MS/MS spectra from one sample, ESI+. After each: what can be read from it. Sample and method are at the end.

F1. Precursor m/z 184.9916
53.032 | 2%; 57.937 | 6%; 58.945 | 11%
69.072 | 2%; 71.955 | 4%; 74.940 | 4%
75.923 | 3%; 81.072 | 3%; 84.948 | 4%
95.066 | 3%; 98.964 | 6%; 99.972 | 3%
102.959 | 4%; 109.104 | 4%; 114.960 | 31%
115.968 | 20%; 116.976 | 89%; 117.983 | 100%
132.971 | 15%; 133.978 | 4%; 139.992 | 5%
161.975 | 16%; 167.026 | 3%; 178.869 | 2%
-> Reads as inorganic or metal-containing ion. Retention time: 359 s.

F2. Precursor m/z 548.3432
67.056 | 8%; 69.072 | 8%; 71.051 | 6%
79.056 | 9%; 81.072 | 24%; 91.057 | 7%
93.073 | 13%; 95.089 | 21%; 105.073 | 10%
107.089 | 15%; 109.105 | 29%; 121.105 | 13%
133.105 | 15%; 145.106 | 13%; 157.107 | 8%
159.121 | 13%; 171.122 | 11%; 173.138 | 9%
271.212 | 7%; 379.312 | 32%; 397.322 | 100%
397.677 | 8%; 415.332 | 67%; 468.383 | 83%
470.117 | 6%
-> Tentative composition C27H50NO10+. The call may need more than this one scan. Much of the strong signal is not assigned to this ion. Retention time: 346 s.

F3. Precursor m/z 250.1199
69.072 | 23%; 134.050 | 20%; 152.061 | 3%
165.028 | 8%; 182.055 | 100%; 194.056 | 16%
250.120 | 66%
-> Ranked ion formulas (unconfirmed): C12H16N3O3+ (score 0.08, explains 47%). Retention time: 335 s.

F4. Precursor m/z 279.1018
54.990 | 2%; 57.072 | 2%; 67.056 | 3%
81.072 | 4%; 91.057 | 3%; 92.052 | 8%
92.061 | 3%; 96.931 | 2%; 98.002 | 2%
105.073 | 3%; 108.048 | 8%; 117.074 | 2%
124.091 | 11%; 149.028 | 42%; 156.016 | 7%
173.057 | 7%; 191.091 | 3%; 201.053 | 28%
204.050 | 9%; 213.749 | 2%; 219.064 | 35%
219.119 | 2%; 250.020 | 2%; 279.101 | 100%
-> Tentative composition C10H19N2O5S+. The call may need more than this one scan. Retention time: 361 s.

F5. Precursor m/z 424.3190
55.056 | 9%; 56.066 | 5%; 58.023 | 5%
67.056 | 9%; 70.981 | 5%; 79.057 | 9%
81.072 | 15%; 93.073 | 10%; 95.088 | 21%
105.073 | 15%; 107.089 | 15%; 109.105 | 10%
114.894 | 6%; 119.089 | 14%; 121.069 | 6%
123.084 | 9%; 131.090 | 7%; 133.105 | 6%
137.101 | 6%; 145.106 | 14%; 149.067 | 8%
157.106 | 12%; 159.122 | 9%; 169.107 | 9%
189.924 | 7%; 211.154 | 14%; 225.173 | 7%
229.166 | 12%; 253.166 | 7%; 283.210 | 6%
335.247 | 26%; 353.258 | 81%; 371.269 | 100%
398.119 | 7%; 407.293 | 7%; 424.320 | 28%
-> Ranked ion formulas (unconfirmed): C23H42N3O4+ (score 0.10, explains 29%). Retention time: 352 s.

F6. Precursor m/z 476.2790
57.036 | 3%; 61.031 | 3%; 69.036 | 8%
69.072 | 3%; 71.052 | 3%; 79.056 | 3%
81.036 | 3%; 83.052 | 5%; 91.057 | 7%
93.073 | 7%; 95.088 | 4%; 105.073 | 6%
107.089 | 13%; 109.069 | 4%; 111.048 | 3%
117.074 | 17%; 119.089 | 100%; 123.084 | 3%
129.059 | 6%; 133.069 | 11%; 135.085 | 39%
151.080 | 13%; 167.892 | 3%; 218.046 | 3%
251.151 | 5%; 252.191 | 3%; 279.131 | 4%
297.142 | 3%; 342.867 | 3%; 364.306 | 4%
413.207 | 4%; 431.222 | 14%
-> Mass differences fit C2H7N to 431.222. Ranked ion formulas (unconfirmed): C22H42N3O6S+ (score 0.09, explains 58%). Retention time: 347 s.

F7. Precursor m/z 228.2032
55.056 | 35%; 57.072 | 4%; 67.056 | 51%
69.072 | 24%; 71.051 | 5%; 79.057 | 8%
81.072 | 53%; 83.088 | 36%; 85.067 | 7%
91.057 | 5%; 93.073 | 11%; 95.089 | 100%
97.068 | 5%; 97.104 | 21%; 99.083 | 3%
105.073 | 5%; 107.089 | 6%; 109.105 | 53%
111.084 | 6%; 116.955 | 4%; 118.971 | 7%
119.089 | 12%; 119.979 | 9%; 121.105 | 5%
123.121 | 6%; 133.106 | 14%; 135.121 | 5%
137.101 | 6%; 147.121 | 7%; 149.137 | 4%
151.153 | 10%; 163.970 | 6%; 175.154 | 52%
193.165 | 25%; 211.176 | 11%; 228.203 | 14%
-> Mass differences fit NH3 to 211.176, H2O + NH3 to 193.165. Retention time: 364 s.

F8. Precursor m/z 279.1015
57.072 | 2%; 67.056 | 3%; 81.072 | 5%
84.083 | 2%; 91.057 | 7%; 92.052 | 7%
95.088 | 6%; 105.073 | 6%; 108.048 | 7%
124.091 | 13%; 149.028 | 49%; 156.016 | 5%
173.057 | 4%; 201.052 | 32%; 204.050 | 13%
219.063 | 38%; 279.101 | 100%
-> Tentative composition C18H15O3+. Possibly formed in the source. Much of the strong signal is not assigned to this ion. Retention time: 357 s.

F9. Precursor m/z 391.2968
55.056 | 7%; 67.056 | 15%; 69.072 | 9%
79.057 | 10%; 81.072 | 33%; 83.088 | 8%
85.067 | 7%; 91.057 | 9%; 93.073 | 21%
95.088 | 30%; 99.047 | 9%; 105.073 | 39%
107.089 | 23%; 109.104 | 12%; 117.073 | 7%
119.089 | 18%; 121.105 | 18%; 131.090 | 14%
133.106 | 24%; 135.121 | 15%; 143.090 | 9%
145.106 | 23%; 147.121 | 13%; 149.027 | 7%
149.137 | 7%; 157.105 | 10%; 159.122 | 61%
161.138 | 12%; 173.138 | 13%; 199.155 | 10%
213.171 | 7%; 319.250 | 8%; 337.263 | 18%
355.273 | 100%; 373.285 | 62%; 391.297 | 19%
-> Mass differences fit H2O to 373.285, 3 H2O to 337.263. Retention time: 355 s.

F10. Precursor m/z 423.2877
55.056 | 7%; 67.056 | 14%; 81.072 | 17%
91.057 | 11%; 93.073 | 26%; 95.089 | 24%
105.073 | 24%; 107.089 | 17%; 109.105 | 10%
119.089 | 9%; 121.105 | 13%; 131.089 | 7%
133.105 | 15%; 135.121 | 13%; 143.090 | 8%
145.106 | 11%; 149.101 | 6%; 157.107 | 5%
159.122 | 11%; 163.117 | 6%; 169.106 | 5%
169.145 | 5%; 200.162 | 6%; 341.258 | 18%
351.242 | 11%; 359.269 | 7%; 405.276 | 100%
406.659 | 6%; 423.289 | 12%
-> Mass differences fit H2O to 405.276. Ranked ion formulas (unconfirmed): C23H39N2O5+ (score 0.22, explains 22%). Retention time: 364 s.

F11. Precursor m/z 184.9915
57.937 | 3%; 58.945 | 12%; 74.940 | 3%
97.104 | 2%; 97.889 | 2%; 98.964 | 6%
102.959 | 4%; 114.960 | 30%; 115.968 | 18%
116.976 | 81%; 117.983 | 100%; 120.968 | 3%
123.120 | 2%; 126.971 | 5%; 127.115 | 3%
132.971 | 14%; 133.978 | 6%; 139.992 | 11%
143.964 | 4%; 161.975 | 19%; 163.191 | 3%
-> Reads as inorganic or metal-containing ion. Retention time: 368 s.

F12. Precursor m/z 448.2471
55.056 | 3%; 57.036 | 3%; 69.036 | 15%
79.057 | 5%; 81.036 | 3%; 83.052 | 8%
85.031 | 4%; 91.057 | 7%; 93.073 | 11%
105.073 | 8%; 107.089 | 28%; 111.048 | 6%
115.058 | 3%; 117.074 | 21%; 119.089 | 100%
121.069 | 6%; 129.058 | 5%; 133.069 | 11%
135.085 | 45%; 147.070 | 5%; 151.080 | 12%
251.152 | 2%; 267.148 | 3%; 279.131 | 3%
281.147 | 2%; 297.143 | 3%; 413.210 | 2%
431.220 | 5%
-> Ranked ion formulas (unconfirmed): C20H38N3O6S+ (score 0.22, explains 49%). Retention time: 346 s.

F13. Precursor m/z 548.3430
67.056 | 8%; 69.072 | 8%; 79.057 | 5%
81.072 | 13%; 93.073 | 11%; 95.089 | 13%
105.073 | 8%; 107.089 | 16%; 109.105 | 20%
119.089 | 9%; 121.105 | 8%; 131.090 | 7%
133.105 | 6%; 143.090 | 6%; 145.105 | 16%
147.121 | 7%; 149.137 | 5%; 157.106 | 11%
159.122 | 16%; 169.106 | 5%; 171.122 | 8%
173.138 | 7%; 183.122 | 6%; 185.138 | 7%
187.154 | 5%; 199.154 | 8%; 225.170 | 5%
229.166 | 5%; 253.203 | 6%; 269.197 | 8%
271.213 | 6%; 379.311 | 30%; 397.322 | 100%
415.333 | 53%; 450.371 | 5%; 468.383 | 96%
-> Tentative composition C27H50NO10+. The call may need more than this one scan. Much of the strong signal is not assigned to this ion. Retention time: 342 s.

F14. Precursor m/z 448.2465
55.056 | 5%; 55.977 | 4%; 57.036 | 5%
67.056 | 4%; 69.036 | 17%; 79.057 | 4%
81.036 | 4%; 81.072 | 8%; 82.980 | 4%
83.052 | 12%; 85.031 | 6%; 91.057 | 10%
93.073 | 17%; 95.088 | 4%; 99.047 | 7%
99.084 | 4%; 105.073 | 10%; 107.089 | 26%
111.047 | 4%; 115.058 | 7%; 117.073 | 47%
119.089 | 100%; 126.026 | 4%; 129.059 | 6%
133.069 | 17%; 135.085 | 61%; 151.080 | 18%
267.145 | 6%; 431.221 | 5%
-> Ranked ion formulas (unconfirmed): C20H38N3O6S+ (score 0.13, explains 54%). Retention time: 355 s.

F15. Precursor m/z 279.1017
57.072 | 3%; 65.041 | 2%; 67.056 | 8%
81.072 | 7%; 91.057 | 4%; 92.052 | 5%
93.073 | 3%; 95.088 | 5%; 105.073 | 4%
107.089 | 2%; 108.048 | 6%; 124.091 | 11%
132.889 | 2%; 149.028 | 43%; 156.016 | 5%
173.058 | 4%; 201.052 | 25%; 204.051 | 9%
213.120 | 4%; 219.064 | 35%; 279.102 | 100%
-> Tentative composition C10H19N2O5S+. The call may need more than this one scan. Retention time: 353 s.

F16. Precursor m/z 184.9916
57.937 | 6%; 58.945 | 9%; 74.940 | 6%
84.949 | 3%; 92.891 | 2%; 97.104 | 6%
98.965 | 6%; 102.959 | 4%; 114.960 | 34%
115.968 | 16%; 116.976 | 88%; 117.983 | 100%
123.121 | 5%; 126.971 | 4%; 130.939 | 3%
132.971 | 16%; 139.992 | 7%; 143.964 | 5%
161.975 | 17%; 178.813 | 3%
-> Reads as inorganic or metal-containing ion. Retention time: 363 s.

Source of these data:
Organism or sample type: Mus musculus
Instrument: Q Exactive
Study: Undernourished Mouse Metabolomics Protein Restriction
